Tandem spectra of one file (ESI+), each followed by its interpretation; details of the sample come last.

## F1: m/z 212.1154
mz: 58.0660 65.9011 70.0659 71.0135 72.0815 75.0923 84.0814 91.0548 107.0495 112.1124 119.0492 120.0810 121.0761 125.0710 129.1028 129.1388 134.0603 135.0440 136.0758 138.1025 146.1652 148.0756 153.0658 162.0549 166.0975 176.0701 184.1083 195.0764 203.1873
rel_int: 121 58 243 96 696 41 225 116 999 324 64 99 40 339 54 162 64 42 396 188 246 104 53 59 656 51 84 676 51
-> Low-mass fragments fit 166.0975 C8H12N3O+, 153.0658 C7H9N2O2+, 138.1025 C7H12N3+, 136.0758 C8H10NO+, 129.1388 C7H17N2+, 129.1028 C6H13N2O+, 125.0710 C6H9N2O+, 120.0810 C8H10N+, 91.0548 C7H7+, 84.0814 C5H10N+. Commonly read as 136.0758 (tyrosine immonium), 84.0814 (lysine or pipecolate immonium), though other structures fit. RT 27 s.

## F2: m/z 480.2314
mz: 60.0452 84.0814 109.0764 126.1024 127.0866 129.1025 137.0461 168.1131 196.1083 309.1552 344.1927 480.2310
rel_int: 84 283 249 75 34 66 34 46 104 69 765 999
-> Low-mass fragments fit 168.1131 C8H14N3O+, 129.1025 C6H13N2O+, 126.1024 C6H12N3+, 109.0764 C6H9N2+, 84.0814 C5H10N+. Commonly read as 84.0814 (lysine or pipecolate immonium), though other structures fit. RT 45 s.

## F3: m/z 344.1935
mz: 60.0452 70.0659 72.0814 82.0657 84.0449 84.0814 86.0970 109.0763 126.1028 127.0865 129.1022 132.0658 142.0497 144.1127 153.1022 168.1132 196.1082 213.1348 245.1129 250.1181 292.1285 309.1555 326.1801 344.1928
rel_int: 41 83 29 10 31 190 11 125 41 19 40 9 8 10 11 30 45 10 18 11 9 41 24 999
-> Low-mass fragments fit 168.1132 C8H14N3O+, 153.1022 C8H13N2O+, 129.1022 C6H13N2O+, 127.0865 C6H11N2O+, 126.1028 C6H12N3+, 109.0763 C6H9N2+, 86.0970 C5H12N+, 84.0814 C5H10N+, 84.0449 C4H6NO+, 82.0657 C5H8N+, 72.0814 C4H10N+. Commonly read as 84.0814 (lysine or pipecolate immonium), 84.0449 (glutamate or glutamine fragment), though other structures fit. RT 46 s.

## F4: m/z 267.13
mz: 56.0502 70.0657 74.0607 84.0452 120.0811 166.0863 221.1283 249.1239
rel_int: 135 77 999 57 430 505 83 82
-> Low-mass fragments fit 70.0657 C4H8N+. RT 72 s.

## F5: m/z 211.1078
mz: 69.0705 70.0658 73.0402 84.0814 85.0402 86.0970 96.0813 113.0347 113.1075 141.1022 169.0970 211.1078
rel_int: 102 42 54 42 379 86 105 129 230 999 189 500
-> Low-mass fragments fit 141.1022 C7H13N2O+, 113.1075 C6H13N2+, 113.0347 C4H5N2O2+, 96.0813 C6H10N+, 86.0970 C5H12N+, 85.0402 C3H5N2O+, 73.0402 C2H5N2O+. RT 88 s.

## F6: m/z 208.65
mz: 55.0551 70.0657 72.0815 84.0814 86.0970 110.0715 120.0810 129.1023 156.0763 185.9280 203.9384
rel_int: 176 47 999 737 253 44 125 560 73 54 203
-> Unknown. RT 92 s.

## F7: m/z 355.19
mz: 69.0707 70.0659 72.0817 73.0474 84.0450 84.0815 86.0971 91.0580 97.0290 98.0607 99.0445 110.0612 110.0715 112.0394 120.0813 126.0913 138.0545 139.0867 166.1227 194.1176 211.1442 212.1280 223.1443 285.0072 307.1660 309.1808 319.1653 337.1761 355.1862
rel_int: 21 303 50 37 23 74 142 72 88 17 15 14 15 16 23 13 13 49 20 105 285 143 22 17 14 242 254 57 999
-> Low-mass fragments fit 166.1227 C10H16NO+, 139.0867 C7H11N2O+, 120.0813 C8H10N+, 112.0394 C5H6NO2+, 98.0607 C5H8NO+, 97.0290 C5H5O2+, 86.0971 C5H12N+, 84.0450 C4H6NO+. Commonly read as 86.0971 (leucine or isoleucine immonium), though other structures fit. RT 124 s.

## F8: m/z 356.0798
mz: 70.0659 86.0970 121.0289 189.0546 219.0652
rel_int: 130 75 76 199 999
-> Low-mass fragments fit 86.0970 C5H12N+. RT 126 s.

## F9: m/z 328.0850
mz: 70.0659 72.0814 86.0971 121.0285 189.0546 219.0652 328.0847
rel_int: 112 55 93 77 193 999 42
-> Low-mass fragments fit 72.0814 C4H10N+. RT 130 s.

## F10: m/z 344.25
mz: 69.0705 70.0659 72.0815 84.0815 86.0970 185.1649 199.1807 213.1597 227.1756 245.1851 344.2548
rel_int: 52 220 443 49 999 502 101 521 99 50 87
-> Low-mass fragments fit 86.0970 C5H12N+, 69.0705 C5H9+. Commonly read as 86.0970 (leucine or isoleucine immonium), though other structures fit. RT 131 s.

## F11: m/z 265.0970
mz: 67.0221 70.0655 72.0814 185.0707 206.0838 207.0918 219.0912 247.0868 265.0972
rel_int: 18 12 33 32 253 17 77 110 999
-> Low-mass fragments fit 72.0814 C4H10N+. RT 141 s.

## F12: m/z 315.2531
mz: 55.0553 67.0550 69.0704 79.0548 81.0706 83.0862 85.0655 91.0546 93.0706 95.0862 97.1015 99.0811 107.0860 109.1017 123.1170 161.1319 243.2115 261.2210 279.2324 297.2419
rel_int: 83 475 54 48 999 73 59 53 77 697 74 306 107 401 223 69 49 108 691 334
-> Low-mass fragments fit 123.1170 C9H15+, 109.1017 C8H13+, 107.0860 C8H11+, 99.0811 C6H11O+, 97.1015 C7H13+, 95.0862 C7H11+, 91.0546 C7H7+, 83.0862 C6H11+, 69.0704 C5H9+. RT 213 s.

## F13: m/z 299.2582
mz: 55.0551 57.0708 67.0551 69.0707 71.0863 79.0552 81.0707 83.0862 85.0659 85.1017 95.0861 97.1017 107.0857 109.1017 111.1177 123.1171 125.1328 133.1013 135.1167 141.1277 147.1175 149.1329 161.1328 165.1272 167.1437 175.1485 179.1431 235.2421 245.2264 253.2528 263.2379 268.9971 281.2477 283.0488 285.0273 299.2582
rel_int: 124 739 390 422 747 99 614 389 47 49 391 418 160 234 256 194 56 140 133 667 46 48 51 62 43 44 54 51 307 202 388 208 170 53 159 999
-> Low-mass fragments fit 167.1437 C11H19O+, 141.1277 C9H17O+, 125.1328 C9H17+, 123.1171 C9H15+, 109.1017 C8H13+, 97.1017 C7H13+, 95.0861 C7H11+, 85.1017 C6H13+, 83.0862 C6H11+. RT 309 s.

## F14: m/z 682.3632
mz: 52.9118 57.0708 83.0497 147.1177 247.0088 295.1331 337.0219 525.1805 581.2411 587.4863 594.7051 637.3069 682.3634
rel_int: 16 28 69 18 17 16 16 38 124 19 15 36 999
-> Low-mass fragments fit 83.0497 C5H7O+. RT 342 s.

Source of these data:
Organism or sample type: Alternaria alternata
MS platform: Q Exactive Plus
Preparation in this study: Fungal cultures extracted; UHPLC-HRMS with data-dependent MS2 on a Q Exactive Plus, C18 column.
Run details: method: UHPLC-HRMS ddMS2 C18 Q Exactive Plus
Title: environmental fungi dataset 01
